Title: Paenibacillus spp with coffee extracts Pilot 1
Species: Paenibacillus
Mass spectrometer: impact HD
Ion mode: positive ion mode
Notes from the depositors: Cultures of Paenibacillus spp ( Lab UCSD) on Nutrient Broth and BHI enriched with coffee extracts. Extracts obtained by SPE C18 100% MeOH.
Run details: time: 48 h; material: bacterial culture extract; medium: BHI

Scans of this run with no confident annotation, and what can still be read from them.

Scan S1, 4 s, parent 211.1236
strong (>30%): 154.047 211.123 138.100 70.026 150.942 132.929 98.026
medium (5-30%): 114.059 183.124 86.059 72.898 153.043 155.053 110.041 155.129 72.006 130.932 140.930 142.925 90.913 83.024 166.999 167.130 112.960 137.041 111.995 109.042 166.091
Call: No confident formula. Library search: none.

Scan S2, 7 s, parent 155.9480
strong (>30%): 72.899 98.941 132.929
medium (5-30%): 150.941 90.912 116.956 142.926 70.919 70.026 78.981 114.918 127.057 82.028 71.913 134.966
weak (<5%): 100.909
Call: Likely inorganic or metal-containing ion.

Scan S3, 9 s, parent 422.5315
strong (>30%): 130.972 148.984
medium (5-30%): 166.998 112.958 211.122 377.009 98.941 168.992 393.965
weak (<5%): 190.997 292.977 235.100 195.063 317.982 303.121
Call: Likely inorganic or metal-containing ion.

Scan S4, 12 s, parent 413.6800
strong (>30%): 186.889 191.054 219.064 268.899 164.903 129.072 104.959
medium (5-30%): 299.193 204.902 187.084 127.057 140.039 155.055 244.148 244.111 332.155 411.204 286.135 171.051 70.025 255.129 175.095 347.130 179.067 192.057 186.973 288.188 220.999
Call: No confident formula. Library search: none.

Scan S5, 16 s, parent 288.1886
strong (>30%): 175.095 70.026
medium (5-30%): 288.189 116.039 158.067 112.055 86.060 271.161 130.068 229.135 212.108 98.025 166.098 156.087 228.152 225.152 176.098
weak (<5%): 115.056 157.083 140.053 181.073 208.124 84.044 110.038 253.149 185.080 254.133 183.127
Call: Mass differences fit NH3 to 271.161. Low-mass fragments fit 86.060 C4H8NO+. No confident formula. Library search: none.

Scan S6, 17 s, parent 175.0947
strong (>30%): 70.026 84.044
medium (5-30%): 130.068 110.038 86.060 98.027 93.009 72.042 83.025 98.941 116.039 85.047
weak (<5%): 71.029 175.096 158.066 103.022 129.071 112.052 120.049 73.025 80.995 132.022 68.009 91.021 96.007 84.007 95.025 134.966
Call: No confident formula. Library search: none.

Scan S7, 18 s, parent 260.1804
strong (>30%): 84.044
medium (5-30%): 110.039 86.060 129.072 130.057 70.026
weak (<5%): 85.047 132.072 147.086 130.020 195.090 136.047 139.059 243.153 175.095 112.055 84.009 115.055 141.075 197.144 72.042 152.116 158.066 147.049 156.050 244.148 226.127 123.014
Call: Candidate ion formulas, none certain: C12H26N3OS+ (55% of fragment height). The first would be C12H25N3OS as [M+H]+. Under C12H26N3OS+: main product ions: 86.060 C4H8NO+, 84.044 C4H6NO+. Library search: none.

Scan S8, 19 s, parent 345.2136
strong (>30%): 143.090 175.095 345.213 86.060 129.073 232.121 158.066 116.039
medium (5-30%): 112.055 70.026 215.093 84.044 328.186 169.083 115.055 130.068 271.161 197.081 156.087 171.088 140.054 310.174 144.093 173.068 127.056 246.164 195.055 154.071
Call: Mass differences fit NH3 to 328.186. Low-mass fragments fit 86.060 C4H8NO+, 84.044 C4H6NO+. No confident formula. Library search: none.

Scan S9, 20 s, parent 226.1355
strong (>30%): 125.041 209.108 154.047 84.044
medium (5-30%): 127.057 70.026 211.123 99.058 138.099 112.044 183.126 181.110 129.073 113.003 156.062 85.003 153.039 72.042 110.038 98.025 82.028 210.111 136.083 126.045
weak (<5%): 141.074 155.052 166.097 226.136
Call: Best ion formula, uncertain: C14H16N3+. This scan alone may not settle the call. Much of the strong signal is not assigned to this ion.

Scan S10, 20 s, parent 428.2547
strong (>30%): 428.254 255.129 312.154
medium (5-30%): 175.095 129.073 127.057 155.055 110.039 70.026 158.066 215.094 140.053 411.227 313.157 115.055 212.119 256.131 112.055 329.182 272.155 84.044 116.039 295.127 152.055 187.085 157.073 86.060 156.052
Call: Mass differences fit NH3 to 411.227. Low-mass fragments fit 115.055 C9H7+, 86.060 C4H8NO+, 84.044 C4H6NO+. No confident formula. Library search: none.

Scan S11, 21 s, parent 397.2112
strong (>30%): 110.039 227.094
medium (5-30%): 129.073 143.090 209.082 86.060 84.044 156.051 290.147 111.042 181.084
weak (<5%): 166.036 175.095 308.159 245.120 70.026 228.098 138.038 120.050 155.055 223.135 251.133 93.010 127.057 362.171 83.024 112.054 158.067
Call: Low-mass fragments fit 86.060 C4H8NO+, 84.044 C4H6NO+. No confident formula. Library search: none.

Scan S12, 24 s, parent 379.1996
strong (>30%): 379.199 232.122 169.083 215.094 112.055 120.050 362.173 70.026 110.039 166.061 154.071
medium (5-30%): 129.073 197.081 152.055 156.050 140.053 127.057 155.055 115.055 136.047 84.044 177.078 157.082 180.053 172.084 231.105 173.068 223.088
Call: Mass differences fit NH3 to 362.173. Low-mass fragments fit 84.044 C4H6NO+. No confident formula. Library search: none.

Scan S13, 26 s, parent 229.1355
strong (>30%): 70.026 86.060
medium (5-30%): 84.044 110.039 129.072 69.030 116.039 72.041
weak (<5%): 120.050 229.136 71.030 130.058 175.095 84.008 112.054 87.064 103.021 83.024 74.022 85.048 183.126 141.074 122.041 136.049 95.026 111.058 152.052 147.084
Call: Low-mass fragments fit 86.060 C4H8NO+, 84.044 C4H6NO+. No confident formula. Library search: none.

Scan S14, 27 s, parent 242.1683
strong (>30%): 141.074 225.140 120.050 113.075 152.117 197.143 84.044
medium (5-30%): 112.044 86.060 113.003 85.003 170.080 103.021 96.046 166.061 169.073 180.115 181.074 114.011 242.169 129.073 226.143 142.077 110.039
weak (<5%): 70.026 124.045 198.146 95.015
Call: Mass differences fit NH3 to 225.140. No confident formula. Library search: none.

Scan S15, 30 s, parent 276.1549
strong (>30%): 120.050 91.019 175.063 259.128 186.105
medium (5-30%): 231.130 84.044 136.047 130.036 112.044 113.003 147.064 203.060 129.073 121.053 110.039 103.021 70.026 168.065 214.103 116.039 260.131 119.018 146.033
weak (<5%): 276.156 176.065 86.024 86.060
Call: Mass differences fit NH3 to 259.128. Low-mass fragments fit 84.044 C4H6NO+. No confident formula. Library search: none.
